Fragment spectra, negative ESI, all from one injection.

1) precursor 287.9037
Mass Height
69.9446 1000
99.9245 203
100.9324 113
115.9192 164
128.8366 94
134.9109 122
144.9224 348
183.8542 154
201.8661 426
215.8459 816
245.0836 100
Likely inorganic or metal-containing ion. A better scan would help confirm this. Confidence 0.78. RT 183 s. Energy setting: 21.5.

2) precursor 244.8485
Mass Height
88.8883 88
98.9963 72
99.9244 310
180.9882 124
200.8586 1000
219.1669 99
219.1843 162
Likely inorganic or metal-containing ion. A better scan would help confirm this. Confidence 0.78. RT 183 s. Energy setting: 21.5.

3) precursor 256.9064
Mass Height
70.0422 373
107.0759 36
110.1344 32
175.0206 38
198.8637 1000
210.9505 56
Likely inorganic or metal-containing ion. A better scan would help confirm this. Confidence 0.78. RT 183 s. Energy setting: 21.5.

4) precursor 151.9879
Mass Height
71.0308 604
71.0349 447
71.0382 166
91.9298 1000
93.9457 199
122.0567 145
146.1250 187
Likely inorganic or metal-containing ion. Confidence 0.80. RT 184 s. Energy setting: 21.5.

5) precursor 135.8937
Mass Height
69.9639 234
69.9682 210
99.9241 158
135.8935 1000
Likely inorganic or metal-containing ion. A better scan would help confirm this. Confidence 0.78. RT 184 s. Energy setting: 21.5.

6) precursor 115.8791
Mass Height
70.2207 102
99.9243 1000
Likely inorganic or metal-containing ion. A better scan would help confirm this. Confidence 0.78. The spectrum may be mixed. RT 185 s. Energy setting: 21.5.

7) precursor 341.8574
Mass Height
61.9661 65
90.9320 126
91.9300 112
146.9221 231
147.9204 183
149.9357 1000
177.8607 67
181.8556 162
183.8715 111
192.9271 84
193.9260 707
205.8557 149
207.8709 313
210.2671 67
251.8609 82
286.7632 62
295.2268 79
Likely inorganic or metal-containing ion. Confidence 0.80. RT 186 s. Energy setting: 21.5.

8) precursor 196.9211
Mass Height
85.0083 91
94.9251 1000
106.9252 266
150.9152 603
Likely inorganic or metal-containing ion. A better scan would help confirm this. Confidence 0.78. RT 186 s. Energy setting: 21.5.

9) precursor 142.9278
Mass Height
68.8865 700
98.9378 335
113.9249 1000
Likely inorganic or metal-containing ion. Confidence 0.65. RT 187 s. Energy setting: 21.5.

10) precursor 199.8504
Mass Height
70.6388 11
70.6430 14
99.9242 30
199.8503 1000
Likely inorganic or metal-containing ion. A better scan would help confirm this. Confidence 0.78. RT 187 s. Energy setting: 21.5.

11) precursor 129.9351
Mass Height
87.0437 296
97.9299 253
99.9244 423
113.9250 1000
Likely inorganic or metal-containing ion. Confidence 0.80. RT 187 s. Energy setting: 21.5.

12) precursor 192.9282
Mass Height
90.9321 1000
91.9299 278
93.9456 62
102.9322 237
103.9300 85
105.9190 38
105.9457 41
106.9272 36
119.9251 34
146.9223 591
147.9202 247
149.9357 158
Likely inorganic or metal-containing ion. Confidence 0.80. RT 188 s. Energy setting: 21.5.

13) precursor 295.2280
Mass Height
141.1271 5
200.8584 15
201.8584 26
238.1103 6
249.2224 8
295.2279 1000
Composition C18H31O3-; not identified further. RT 188 s. Energy setting: 21.5.

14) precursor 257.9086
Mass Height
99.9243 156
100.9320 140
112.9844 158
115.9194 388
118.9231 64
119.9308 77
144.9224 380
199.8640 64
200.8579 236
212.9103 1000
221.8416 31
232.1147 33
Likely inorganic or metal-containing ion. Confidence 0.80. RT 188 s. Energy setting: 21.5.

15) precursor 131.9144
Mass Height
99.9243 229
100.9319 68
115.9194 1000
Likely inorganic or metal-containing ion. A better scan would help confirm this. Confidence 0.78. RT 188 s. Energy setting: 21.5.

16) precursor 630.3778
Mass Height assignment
68.9311 1000
68.9353 183
85.9535 45
171.1017 521 C9H15O3-
188.9383 53
279.2332 679 C18H31O2-
401.2897 46 C22H41O6-
630.3810 434 precursor
Ion formula probably C32H57NO9P-. A better scan would help confirm this. Confidence 0.70. RT 189 s. Energy setting: 21.5.
Possible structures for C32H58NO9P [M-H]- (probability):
- CCCCCCC=CC=CCCCCCCCC(=O)OCC(COP(=O)(O)OCCNC(=O)CCCCC)OC(=O)CC 7%
- CCCCCCC=CC=CCCCCCCCC(=O)OC(COC(=O)CC)COP(=O)(O)OCCNC(=O)CCCCC 3%
- none of these 90%

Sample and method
Organism: Solanum lycopersicum
Acquired on: Thermo Q Exactive Plus Orbitrap
Method: C30 reversed phase, negative mode
Extract: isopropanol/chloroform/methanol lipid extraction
Treatment: control (no waterlogging)
Material: roots
Strain: Moneymaker
Study: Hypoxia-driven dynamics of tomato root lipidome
